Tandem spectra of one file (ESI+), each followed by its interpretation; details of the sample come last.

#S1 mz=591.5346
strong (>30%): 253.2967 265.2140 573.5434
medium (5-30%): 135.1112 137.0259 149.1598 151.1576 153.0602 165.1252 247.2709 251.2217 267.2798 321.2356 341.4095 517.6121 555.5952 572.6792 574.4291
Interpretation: Best ion formula, uncertain: C38H71O4+. A better scan would help confirm this. Much of the strong signal is not assigned to this ion. Elutes at 22.0 min.

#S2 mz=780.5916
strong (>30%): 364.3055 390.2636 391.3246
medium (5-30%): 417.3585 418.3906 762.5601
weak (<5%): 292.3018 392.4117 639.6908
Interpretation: Best ion formula, uncertain: C45H83NO7P+. Elutes at 22.7 min.

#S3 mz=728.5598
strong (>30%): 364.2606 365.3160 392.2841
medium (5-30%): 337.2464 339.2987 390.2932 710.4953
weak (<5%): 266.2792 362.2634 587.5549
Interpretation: The ion is C41H79NO7P+. A better scan would help confirm this. Elutes at 22.5 min.

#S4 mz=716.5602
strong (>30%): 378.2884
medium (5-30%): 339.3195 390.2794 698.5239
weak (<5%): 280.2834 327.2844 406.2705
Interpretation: Best ion formula, uncertain: C40H79NO7P+. Elutes at 22.4 min.

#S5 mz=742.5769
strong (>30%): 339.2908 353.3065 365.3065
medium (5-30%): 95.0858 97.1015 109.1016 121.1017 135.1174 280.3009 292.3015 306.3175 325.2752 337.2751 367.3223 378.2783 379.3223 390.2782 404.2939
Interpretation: Best ion formula, uncertain: C42H81NO7P+. Elutes at 22.8 min.
Annotated peaks: 95.0858 = C7H11+; 97.1015 = C7H13+; 109.1016 = C8H13+; 121.1017 = C9H13+; 135.1174 = C10H15+; 280.3009 = C19H38N+; 292.3015 = C20H38N+; 306.3175 = C21H40N+; 325.2752 = C20H37O3+; 337.2751 = C21H37O3+; 339.2908 = C21H39O3+; 353.3065 = C22H41O3+; 365.3065 = C23H41O3+; 367.3223 = C23H43O3+; 378.2783 = C19H41NO4P+; 379.3223 = C24H43O3+; 390.2782 = C20H41NO4P+; 404.2939 = C21H43NO4P+

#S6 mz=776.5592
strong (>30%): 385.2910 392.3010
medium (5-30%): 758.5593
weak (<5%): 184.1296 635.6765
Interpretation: Best ion formula, uncertain: C45H79NO7P+. Elutes at 21.9 min.

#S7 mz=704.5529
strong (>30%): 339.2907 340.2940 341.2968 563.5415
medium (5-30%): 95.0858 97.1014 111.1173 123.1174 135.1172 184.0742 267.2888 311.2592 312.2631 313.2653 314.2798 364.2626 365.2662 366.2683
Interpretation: Fragments with one fitting formula: 135.1172 C10H15+, 123.1174 C9H15+, 111.1173 C8H15+, 97.1014 C7H13+, 95.0858 C7H11+. Elutes at 22.2 min.

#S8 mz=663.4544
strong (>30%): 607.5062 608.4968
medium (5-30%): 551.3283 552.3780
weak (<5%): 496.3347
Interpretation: The ion is C42H64O4P+. A better scan would help confirm this. Much of the strong signal is not assigned to this ion. Elutes at 21.9 min.

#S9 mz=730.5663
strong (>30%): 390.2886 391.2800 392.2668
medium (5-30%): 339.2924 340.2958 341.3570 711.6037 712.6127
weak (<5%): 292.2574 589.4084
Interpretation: Best ion formula, uncertain: C41H79NO7P+. What was isolated is the M+2 isotope of that ion. Elutes at 22.1 min.

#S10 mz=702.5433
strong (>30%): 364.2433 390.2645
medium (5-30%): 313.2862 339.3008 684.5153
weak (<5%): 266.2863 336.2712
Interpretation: Best ion formula, uncertain: C39H77NO7P+. A better scan would help confirm this. Elutes at 21.9 min.

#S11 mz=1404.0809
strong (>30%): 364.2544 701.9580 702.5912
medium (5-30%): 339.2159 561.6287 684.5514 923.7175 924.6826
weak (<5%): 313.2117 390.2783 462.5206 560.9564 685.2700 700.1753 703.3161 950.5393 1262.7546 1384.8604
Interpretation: Best ion formula, uncertain: C78H153N2O14P2+. Another ion of the same compound would help confirm this. Much of the strong signal is not assigned to this ion. Elutes at 22.0 min.

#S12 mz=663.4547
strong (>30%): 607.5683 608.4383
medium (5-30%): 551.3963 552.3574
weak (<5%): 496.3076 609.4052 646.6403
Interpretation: [M+H]+ of C42H63O4P, probably Tris(2,4-di-tert-butylphenyl)phosphate, CC(C)(C)c1ccc(OP(=O)(Oc2ccc(C(C)(C)C)cc2C(C)(C)C)Oc2ccc(C(C)(C)C)cc2C(C)(C)C)c(C(C)(C)C)c1. Class: Organic phosphoric acids and derivatives. A better scan would help confirm this. Estimated probability 0.77. Elutes at 22.5 min.
Candidates for C42H63O4P [M+H]+, with the chance of each: Tris(2,4-di-tert-butylphenyl)phosphate, CC(C)(C)c1ccc(OP(=O)(Oc2ccc(C(C)(C)C)cc2C(C)(C)C)Oc2ccc(C(C)(C)C)cc2C(C)(C)C)c(C(C)(C)C)c1, p=77%; not listed, p=23%
Annotated peaks: 608.4383 = C39H61O3P+•

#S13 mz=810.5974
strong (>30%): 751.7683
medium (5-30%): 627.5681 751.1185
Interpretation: Best ion formula, uncertain: C44H86NNaO8P+. A better scan would help confirm this. Much of the strong signal is not assigned to this ion. Elutes at 22.4 min.

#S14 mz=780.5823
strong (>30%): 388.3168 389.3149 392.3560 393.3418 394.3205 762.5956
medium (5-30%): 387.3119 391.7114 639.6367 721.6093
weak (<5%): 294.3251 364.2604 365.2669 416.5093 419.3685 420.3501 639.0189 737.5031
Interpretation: Best ion formula, uncertain: C45H81NO7P+. What was isolated is the M+2 isotope of that ion. Elutes at 22.2 min.

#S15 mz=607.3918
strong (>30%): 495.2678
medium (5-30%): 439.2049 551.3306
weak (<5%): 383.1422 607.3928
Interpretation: Ion C38H56O4P+, likely [M+H]+ of C38H55O4P; structure open. Class: Organic phosphoric acids and derivatives. Estimated probability 0.88. Elutes at 21.4 min.
Candidates for C38H55O4P [M+H]+, with the chance of each: CC(C)(C)c1ccc(OP(=O)(Oc2ccc(C(C)(C)C)cc2C(C)(C)C)Oc2ccc(C(C)(C)C)cc2C(C)(C)C)cc1 (in silico), p=16%; (2-tert-butylphenyl) bis(2,4-ditert-butylphenyl) phosphate, CC(C)(C)c1ccc(OP(=O)(Oc2ccccc2C(C)(C)C)Oc2ccc(C(C)(C)C)cc2C(C)(C)C)c(C(C)(C)C)c1, p=4%; not listed, p=80%
Annotated peaks: 439.2049 = C26H32O4P+; 495.2678 = C30H40O4P+; 551.3306 = C34H48O4P+ loss of C4H8; 607.3928 = C38H56O4P+ precursor

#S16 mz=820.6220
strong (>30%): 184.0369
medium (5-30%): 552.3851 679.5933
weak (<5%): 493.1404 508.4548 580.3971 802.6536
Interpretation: Probably PC O-40:6, C48H86NO7P, as [M+H]+. A better scan would help confirm this. Estimated probability 0.71. Elutes at 21.8 min.
Annotated peaks: 184.0369 = C4H11NO5P+; 552.3851 = C31H55NO5P+; 679.5933 = C45H77NO3+•

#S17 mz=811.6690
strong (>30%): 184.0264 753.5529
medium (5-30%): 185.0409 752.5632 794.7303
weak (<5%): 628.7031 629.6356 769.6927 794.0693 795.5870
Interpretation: Best ion formula, uncertain: C47H92N2O6P+. A better scan would help confirm this. Elutes at 22.5 min.

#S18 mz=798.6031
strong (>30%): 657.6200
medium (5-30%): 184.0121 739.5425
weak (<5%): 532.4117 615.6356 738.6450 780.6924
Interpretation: Best ion formula, uncertain: C45H85NO8P+. Estimated probability 0.55. Elutes at 22.9 min.
Annotated peaks: 657.6200 = C44H81O3+

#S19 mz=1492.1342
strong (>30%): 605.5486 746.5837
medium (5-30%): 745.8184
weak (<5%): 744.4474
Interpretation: Best ion formula, uncertain: C82H161N2O16P2+. Another ion of the same compound would help confirm this. Much of the strong signal is not assigned to this ion. Elutes at 22.6 min.

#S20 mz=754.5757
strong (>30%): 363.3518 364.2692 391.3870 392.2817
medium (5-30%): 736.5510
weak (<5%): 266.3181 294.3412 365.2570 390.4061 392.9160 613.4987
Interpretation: Best ion formula, uncertain: C43H81NO7P+. Elutes at 22.7 min.

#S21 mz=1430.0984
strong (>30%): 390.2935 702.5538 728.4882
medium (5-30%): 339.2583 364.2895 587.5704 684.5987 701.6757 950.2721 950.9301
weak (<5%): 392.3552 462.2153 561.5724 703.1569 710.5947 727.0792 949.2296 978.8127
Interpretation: The ion is C78H156N2NaO14P2+. Another ion of the same compound would help confirm this. Much of the strong signal is not assigned to this ion. Elutes at 22.1 min.

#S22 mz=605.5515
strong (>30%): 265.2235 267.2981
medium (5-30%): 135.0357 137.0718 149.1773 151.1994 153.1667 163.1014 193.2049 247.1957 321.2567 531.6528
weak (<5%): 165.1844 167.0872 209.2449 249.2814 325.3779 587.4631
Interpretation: The ion is C39H73O4+. A better scan would help confirm this. Much of the strong signal is not assigned to this ion. Elutes at 22.7 min.

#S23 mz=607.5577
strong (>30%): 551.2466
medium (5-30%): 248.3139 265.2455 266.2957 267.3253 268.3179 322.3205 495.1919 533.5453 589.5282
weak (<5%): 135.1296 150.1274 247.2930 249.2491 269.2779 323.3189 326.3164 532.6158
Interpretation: Best ion formula, uncertain: C39H73O4+. What was isolated is the M+2 isotope of that ion. Elutes at 22.7 min.

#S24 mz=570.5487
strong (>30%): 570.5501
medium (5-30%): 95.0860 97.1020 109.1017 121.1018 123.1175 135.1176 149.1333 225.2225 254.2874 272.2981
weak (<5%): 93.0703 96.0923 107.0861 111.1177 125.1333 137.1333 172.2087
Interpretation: Best ion formula, uncertain: C35H72NO4+. A better scan would help confirm this. Estimated probability 0.79. Elutes at 22.9 min.
Annotated peaks: 93.0703 = C7H9+; 95.0860 = C7H11+; 97.1020 = C7H13+; 107.0861 = C8H11+; 109.1017 = C8H13+; 111.1177 = C8H15+; 121.1018 = C9H13+; 123.1175 = C9H15+; 125.1333 = C9H17+; 135.1176 = C10H15+; 137.1333 = C10H17+; 149.1333 = C11H17+; 225.2225 = C15H29O+; 570.5501 = C35H72NO4+ precursor

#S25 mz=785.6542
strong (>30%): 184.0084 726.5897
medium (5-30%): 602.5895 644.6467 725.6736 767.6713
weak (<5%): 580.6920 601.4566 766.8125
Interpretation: Best ion formula, uncertain: C45H90N2O6P+. Estimated probability 0.71. Elutes at 22.3 min.
Annotated peaks: 602.5895 = C40H76NO2+

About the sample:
Sample origin: Homo sapiens
Instrument: LTQ Orbitrap Velos
Preparation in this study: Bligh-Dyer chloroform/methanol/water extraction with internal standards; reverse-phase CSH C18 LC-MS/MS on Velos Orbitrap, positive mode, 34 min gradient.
Sample metadata: treatment: SARS-CoV-2 infection (USA-WA1/2020); time: 24 h; material: cells; strain: HEK293T-ACE2
Project: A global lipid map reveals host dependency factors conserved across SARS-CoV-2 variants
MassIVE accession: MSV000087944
